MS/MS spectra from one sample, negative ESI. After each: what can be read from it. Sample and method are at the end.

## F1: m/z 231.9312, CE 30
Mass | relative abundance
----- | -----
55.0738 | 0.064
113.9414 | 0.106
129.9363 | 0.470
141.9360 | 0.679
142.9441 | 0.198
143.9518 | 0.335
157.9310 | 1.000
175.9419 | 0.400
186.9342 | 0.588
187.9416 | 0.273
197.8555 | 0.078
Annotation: Reads as inorganic or metal-containing ion. Confidence 0.80. RT = 5.9 min

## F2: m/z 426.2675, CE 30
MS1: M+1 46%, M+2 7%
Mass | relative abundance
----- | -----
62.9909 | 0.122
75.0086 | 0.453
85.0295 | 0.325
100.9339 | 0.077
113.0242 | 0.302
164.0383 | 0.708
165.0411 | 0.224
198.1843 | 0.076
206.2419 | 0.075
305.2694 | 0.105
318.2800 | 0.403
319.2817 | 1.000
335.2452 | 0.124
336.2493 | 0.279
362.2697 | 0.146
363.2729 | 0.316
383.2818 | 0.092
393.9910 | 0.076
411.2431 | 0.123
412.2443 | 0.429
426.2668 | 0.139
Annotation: Ion C23H40NO4S-, likely [M-H]- of C23H41NO4S; structure open. Likely class: Carboxylic acids and derivatives. A better scan would help confirm this. Confidence 0.91. RT = 5.8 min

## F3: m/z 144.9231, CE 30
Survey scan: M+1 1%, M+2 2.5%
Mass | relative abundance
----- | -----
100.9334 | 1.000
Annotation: Reads as inorganic or metal-containing ion. A better scan would help confirm this. Confidence 0.78. RT = 5.9 min

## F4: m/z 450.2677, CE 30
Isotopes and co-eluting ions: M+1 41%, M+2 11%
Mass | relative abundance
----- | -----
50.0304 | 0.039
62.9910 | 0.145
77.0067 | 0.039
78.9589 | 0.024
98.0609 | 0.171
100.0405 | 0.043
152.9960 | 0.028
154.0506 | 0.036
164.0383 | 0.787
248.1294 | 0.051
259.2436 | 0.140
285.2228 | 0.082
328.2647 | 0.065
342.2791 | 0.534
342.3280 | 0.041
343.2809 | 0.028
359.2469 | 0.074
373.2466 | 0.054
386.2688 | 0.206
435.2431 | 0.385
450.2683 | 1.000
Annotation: Ion formula probably C25H40NO4S-. Confidence 0.51. RT = 5.8 min

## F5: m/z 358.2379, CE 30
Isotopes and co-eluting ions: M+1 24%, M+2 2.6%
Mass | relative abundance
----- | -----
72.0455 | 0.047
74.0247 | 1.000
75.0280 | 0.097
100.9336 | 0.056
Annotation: Ion formula probably C22H32NO3-. Confidence 0.54. RT = 5.9 min

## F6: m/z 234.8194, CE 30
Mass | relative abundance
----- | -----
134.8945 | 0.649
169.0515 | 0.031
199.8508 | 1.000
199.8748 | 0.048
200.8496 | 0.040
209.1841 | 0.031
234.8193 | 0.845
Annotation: Reads as inorganic or metal-containing ion. Confidence 0.80. RT = 5.9 min

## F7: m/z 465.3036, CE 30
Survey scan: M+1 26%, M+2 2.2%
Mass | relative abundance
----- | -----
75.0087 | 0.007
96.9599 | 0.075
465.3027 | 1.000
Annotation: Tentatively cholesterol sulfate, CC(C)CCCC(C)C1CCC2C3CC=C4CC(OS(=O)(=O)O)CCC4(C)C3CCC12C or a related isomer (C27H46O4S, [M-H]-). A better scan would help confirm this. Confidence 0.53. RT = 5.9 min.
Structure candidates for C27H46O4S [M-H]-, most likely first: cholesterol sulfate, CC(C)CCCC(C)C1CCC2C3CC=C4CC(OS(=O)(=O)O)CCC4(C)C3CCC12C, p=0.37; CC(C)CCCC(C)C1CCC2C3CC=C4C(OS(=O)(=O)O)CCCC4(C)C3CCC12C, p=0.08; CC(CCC(C)(C)C)C1CCC2C3CC=C4CC(OS(=O)(=O)O)CCC4(C)C3CCC12C, p=0.07; CC(C)CCCC(C)C1CC2C3CC=C4CC(OS(=O)(=O)O)CCC4(C)C3CCC2(C)C1, p=0.06; CC(C)CCCC(C)C1CCC2C3CC=C4CCCC(OS(=O)(=O)O)C4(C)C3CCC12C, p=0.04; none of these, p=0.38

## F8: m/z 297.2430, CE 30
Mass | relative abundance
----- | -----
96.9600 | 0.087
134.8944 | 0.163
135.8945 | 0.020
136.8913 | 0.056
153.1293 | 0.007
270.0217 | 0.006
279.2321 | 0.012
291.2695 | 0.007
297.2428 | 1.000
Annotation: Ion C18H33O3-, likely [M-H]- of C18H34O3; structure open. The spectrum may be mixed. RT = 5.9 min

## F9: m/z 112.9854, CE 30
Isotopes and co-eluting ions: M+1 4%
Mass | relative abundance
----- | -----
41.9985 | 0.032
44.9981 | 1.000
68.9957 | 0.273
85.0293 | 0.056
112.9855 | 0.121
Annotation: Losses from the precursor: CO2 to 68.9957. The ion is C2F3O2-. Much of the strong signal is not assigned to this ion. RT = 5.8 min

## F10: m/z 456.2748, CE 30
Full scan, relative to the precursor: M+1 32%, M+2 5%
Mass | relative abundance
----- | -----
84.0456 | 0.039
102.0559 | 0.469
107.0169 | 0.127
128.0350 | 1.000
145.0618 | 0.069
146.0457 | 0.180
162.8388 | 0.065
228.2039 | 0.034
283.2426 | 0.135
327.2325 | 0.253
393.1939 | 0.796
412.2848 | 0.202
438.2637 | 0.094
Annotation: Losses from the precursor: CO2 to 412.2848, C5H7NO3 to 327.2325. Ion formula probably C27H38NO5-. Confidence 0.80. RT = 5.8 min

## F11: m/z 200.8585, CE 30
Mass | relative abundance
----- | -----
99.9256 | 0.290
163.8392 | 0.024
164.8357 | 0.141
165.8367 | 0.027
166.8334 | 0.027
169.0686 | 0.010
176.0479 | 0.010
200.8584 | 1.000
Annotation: Reads as inorganic or metal-containing ion. Confidence 0.80. RT = 5.8 min

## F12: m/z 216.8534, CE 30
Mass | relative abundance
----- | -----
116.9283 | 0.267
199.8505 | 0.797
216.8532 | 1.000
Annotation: Reads as inorganic or metal-containing ion. Confidence 0.80. RT = 5.8 min

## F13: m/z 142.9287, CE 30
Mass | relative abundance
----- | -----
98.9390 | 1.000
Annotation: Reads as inorganic or metal-containing ion. Confidence 0.80. RT = 5.8 min

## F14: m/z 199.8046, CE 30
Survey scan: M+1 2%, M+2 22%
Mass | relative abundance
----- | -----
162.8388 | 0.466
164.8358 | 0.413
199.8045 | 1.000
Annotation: Reads as inorganic or metal-containing ion. A better scan would help confirm this. Confidence 0.78. RT = 5.9 min

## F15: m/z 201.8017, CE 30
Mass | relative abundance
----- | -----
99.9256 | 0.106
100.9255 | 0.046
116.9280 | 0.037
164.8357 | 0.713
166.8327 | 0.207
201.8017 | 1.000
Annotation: Reads as inorganic or metal-containing ion. Confidence 0.80. RT = 5.8 min

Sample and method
Organism or sample type: Mus musculus
Instrument: Thermo Orbitrap Exploris 120
Extract: 80% methanol-water
Dose: 0 mg/kg
Time: 8 weeks
Strain: C57BL/6J
Treatment: saline control (gavage)
Material: ileal contents
Data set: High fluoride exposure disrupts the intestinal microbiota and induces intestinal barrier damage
